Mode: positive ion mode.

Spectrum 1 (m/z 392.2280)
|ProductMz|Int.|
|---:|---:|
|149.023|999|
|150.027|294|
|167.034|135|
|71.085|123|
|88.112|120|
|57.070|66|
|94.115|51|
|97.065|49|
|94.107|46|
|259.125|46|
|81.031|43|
Ion formula probably C18H34NO8+. The call may need more than this one scan. (p = 0.73) The spectrum may be mixed. RT 12.8 min. Collision energy 30.

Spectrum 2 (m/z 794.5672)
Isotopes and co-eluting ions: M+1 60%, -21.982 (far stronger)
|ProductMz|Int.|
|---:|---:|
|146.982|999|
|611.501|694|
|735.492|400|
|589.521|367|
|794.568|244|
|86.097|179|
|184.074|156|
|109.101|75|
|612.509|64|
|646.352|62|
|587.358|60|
Neutral losses: C3H9N to 735.492. Ion formula probably C43H82NNaO8P+. Class: Glycerophospholipids. (p = 0.67). RT 12.8 min. Collision energy 30.

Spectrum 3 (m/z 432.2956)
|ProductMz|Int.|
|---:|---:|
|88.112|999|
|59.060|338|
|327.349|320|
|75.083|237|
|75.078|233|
Ion formula probably C22H42NO7+. A better scan would help confirm this. Much of the strong signal is not assigned to this ion. The spectrum may be mixed. RT 12.8 min. Collision energy 30.

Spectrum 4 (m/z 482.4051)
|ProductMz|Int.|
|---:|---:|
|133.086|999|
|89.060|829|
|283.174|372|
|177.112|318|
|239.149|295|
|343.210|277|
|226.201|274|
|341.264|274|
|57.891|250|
[M+NH4]+ of C25H52O7; a weak lead is CCCCCCCCCCCCCOCCOCCOCCOCCOCCOCCO or something close to it. Class: Organooxygen compounds. (p = 0.51) The spectrum may be mixed. RT 12.8 min. Collision energy 30.
Chance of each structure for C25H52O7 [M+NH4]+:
- CCCCCCCCCCCCCOCCOCCOCCOCCOCCOCCO 0.43
- none of these 0.57

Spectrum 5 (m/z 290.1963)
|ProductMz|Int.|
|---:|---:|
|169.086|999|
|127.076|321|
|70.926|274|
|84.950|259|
Ion formula probably C14H28NO5+. A better scan would help confirm this. Much of the strong signal is not assigned to this ion. The spectrum may be mixed. RT 12.8 min. Collision energy 30.

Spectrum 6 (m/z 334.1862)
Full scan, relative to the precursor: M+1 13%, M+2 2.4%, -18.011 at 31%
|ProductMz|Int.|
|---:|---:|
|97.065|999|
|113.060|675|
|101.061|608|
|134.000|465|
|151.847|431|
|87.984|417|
Ion formula probably C15H28NO7+. A better scan would help confirm this. (p = 0.83). RT 12.8 min. Collision energy 30.

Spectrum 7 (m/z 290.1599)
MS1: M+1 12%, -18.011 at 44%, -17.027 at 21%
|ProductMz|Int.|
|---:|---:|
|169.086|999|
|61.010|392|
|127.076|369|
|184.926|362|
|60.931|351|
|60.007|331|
Ion formula C13H24NO6+; adduct and structure open. A better scan would help confirm this. (p = 0.97). RT 12.8 min. Collision energy 30.

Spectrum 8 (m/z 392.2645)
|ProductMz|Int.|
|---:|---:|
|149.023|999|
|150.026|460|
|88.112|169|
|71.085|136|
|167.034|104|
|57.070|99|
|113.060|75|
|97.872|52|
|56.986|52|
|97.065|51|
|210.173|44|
Ion formula probably C19H38NO7+. Another ion of the same compound would help confirm this. (p = 0.58) The spectrum may be mixed. RT 12.8 min. Collision energy 30.

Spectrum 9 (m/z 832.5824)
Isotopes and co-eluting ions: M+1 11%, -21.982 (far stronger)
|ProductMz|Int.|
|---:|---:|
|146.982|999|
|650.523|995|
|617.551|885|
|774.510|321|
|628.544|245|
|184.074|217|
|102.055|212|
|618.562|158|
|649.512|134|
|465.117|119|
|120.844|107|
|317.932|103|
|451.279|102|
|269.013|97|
Tentatively the lipid PC 38:4 (C46H84NO8P, [M+Na]+). (p = 0.58). RT 12.8 min. Collision energy 30.

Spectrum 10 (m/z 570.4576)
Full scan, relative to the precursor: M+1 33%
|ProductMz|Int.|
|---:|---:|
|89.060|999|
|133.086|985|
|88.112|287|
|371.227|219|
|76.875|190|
Ion formula C29H64NO9+; adduct and structure open. Class: Organooxygen compounds. A better scan would help confirm this. (p = 0.95). RT 12.8 min. Collision energy 30.

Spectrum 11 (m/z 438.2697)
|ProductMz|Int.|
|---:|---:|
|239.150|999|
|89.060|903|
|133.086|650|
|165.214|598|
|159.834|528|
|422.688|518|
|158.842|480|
Ion formula probably C20H40NO9+. The call may need more than this one scan. (p = 0.76) The spectrum may be mixed. RT 12.8 min. Collision energy 30.

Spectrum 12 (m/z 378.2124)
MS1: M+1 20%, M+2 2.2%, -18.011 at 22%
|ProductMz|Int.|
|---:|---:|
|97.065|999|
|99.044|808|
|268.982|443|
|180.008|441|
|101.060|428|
Ion C17H32NO8+, likely [M+NH4]+ of C17H28O8; structure open. A better scan would help confirm this. (p = 0.79). RT 12.8 min. Collision energy 30.

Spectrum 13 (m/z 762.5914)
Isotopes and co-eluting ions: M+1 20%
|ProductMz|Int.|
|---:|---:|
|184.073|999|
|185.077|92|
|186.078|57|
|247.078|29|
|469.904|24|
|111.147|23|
Probably PC 34:1, C42H82NO8P, as [M+H]+. The selected precursor is its M+2 isotope peak. (p = 0.87). RT 12.9 min. Collision energy 30.

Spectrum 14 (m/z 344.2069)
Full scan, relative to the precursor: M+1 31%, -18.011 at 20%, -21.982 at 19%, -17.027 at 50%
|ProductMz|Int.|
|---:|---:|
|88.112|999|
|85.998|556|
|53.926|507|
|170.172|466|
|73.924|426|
Ion formula probably C17H30NO6+. Another ion of the same compound would help confirm this. Much of the strong signal is not assigned to this ion. RT 12.9 min. Collision energy 30.

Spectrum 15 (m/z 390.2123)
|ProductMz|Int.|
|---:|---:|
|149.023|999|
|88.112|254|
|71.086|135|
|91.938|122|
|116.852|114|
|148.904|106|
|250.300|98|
Fragments with one fitting formula: 88.112 C5H14N+, 71.086 C5H11+. The spectrum may be mixed. RT 12.9 min. Collision energy 30.

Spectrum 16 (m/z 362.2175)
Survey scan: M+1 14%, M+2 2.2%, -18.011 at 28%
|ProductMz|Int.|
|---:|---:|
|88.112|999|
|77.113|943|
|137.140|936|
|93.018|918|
Ion formula probably C17H32NO7+. A better scan would help confirm this. (p = 0.88). RT 12.9 min. Collision energy 30.

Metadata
Organism: Caenorhabditis elegans
Acquired on: Thermo Orbitrap ID-X Tribrid
Method: positive mode lipidomics, C18
Time: day 1 adult
Genotype: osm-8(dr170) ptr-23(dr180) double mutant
Material: whole worms (day 1 adults)
Medium: NGM plates with OP50, 51 mM NaCl
This injection: sample source: C.Elegans tissue
Study: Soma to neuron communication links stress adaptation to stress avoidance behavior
